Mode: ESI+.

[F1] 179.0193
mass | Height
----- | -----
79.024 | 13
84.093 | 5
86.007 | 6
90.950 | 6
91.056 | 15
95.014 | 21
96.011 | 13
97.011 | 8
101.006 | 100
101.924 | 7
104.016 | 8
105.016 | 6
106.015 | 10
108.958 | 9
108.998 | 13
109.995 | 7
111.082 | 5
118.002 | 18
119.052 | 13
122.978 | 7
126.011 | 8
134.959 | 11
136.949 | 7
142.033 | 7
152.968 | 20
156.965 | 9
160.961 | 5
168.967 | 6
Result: Ion formula probably C4H12NaO2S2+. This spectrum alone may not be enough to confirm it. Much of the strong signal is not assigned to this ion. tR 127 s.

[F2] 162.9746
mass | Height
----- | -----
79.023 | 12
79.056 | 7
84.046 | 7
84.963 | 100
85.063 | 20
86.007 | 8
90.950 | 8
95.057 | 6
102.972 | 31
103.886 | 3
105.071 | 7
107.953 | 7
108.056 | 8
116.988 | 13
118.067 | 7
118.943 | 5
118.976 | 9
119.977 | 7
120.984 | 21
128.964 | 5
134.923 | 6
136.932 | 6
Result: Reads as inorganic or metal-containing ion. tR 82 s.

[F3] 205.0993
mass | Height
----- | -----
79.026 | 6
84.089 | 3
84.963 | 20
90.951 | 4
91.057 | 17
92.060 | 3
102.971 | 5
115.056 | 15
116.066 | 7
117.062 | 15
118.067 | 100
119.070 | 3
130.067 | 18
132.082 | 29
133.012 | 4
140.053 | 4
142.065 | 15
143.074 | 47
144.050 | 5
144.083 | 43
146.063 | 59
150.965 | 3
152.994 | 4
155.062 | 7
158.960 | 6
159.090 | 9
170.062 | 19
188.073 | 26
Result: Losses from the precursor: NH3 to 188.073, H2O + NH3 to 170.062, C2H5NO2 to 130.067. No confident formula. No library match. tR 73 s.

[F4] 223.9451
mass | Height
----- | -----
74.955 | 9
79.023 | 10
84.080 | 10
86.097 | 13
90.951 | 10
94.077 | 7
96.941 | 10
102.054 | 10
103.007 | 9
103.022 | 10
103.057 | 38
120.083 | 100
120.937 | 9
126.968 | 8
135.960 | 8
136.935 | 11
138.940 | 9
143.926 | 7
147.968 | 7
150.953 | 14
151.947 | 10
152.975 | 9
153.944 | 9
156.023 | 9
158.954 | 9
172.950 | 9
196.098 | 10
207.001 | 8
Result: No confident formula. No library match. tR 99 s.

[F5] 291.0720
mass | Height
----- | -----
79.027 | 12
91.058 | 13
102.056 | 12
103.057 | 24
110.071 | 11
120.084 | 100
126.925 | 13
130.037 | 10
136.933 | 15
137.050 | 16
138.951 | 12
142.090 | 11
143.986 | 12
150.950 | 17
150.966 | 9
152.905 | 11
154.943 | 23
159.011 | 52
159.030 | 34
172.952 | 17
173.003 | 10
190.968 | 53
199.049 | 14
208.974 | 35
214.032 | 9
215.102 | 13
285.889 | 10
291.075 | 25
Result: Losses from the precursor: C5H8O4 to 159.030. No confident formula. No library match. tR 49 s.

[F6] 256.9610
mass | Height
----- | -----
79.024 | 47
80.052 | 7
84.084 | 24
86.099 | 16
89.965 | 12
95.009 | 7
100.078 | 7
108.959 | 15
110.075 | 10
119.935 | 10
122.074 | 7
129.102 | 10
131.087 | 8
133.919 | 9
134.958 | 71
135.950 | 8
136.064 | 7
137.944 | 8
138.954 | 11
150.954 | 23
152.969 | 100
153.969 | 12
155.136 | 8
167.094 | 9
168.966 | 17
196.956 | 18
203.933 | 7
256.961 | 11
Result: Reads as inorganic or metal-containing ion. A better scan would help confirm this. tR 138 s.

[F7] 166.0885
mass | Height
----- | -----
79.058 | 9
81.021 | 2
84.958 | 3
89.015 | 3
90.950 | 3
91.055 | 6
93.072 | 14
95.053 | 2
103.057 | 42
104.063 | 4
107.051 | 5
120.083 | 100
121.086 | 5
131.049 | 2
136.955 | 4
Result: Losses from the precursor: CH2O2 to 120.083. No confident formula. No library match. tR 90 s.

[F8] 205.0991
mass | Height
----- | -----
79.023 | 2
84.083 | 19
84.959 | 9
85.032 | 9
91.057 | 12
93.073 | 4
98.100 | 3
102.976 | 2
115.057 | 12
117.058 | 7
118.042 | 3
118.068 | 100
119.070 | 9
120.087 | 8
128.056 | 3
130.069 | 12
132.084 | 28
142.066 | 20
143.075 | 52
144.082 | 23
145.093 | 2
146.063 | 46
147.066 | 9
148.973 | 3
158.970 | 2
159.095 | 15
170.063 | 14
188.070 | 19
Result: Ion formula C11H13N2O2+; adduct and structure open. A better scan would help confirm this. Much of the strong signal is not assigned to this ion. tR 141 s.

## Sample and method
Mass spectrometer: maXis
Method: aqueous extract
Run type: pooled QC
Title: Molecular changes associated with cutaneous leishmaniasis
